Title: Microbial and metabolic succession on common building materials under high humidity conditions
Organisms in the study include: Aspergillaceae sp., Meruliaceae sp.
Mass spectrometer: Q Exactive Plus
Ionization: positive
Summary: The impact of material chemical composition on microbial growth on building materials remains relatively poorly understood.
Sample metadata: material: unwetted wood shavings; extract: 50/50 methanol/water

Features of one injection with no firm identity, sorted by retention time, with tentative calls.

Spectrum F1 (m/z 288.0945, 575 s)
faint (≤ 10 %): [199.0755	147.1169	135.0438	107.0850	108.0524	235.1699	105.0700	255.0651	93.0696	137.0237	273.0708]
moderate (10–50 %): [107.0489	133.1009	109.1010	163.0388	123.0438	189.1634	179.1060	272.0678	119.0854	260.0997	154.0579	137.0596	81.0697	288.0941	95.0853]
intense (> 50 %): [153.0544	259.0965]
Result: Small ions: 153.0544 C8H9O3+, 123.0438 C7H7O2+, 109.1010 C8H13+, 107.0850 C8H11+, 107.0489 C7H7O+, 95.0853 C7H11+, 81.0697 C6H9+.

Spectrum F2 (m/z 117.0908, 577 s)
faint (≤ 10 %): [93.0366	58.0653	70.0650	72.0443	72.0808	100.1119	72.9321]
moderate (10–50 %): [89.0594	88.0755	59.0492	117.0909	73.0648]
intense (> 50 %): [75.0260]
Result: Tentative composition C6H13O2+.

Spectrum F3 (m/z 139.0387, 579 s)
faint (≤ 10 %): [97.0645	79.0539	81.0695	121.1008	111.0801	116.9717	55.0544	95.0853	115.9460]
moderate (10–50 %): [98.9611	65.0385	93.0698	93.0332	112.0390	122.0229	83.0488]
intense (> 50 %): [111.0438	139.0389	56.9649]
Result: Tentatively 3,4-Dihydroxybenzaldehyde, O=Cc1ccc(O)c(O)c1 (C7H6O3, [M+H]+). (p = 0.58).
Peaks:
55.0544 C4H7+
65.0385 C5H5+
83.0488 C5H7O+
93.0332 C6H5O+
111.0438 C6H7O2+
139.0389 C7H7O3+ precursor
Ranked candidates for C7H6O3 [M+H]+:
3,4-Dihydroxybenzaldehyde, O=Cc1ccc(O)c(O)c1 0.58
2,3-Dihydroxybenzaldehyde, O=Cc1cccc(O)c1O 0.06
2,5-Dihydroxybenzaldehyde, O=Cc1cc(O)ccc1O 0.04
none of these 0.32

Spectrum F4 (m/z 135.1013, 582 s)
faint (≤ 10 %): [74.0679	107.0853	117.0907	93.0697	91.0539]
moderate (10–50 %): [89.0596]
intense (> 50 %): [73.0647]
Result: Likely 2-(2-Ethoxyethoxy)ethanol, CCOCCOCCO (C6H14O3, [M+H]+). Likely class: Organooxygen compounds. (p = 0.80).
Peaks:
73.0647 C4H9O+ (*CCOCC)
89.0596 C4H9O2+
Ranked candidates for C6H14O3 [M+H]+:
2-(2-Ethoxyethoxy)ethanol, CCOCCOCCO 0.80
none of these 0.20

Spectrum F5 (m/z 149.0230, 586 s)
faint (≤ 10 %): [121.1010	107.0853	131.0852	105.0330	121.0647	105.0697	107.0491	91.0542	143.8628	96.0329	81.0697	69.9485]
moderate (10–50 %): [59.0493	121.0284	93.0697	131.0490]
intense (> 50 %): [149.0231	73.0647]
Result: Composition C8H5O3+; not identified further. May be an in-source fragment.

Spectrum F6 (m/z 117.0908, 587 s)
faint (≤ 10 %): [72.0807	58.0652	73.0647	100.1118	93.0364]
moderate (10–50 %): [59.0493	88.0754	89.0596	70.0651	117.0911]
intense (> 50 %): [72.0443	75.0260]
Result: Losses from the precursor: C2H4 to 89.0596. Small ions: 89.0596 C4H9O2+, 88.0754 C4H10NO+, 73.0647 C4H9O+, 72.0807 C4H10N+, 72.0443 C3H6NO+, 70.0651 C4H8N+, 59.0493 C3H7O+, 58.0652 C3H8N+.

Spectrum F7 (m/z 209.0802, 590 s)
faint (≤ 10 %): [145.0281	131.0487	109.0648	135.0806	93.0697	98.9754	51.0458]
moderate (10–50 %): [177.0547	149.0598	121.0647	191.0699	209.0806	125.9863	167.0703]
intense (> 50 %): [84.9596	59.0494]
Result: Composition C11H13O4+; not identified further. (p = 1.00).
Peaks:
59.0494 C3H7O+
93.0697 C7H9+
109.0648 C7H9O+
121.0647 C8H9O+
131.0487 C9H7O+
135.0806 C9H11O+
145.0281 C9H5O2+
149.0598 C9H9O2+
167.0703 C9H11O3+
177.0547 C10H9O3+
191.0699 C11H11O3+
209.0806 C11H13O4+ precursor
Ranked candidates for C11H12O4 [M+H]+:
Sinapaldehyde, COc1cc(C=CC=O)cc(OC)c1O 0.19
Methyl ferulate, COC(=O)C=Cc1ccc(O)c(OC)c1 0.06
none of these 0.75

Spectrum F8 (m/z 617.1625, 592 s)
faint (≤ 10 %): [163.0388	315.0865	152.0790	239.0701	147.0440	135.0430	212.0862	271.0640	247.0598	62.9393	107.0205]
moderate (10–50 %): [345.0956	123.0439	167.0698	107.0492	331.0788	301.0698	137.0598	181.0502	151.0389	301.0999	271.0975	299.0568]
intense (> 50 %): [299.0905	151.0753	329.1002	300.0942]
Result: Tentative composition C33H29O12+. This scan alone may not settle the call. (p = 0.68).
Peaks:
107.0492 C7H7O+
123.0439 C7H7O2+
137.0598 C8H9O2+
151.0389 C8H7O3+
151.0753 C9H11O2+
163.0388 C9H7O3+
167.0698 C9H11O3+
181.0502 C9H9O4+
239.0701 C15H11O3+
299.0905 C17H15O5+
301.0698 C16H13O6+
315.0865 C17H15O6+
329.1002 C18H17O6+
345.0956 C18H17O7+
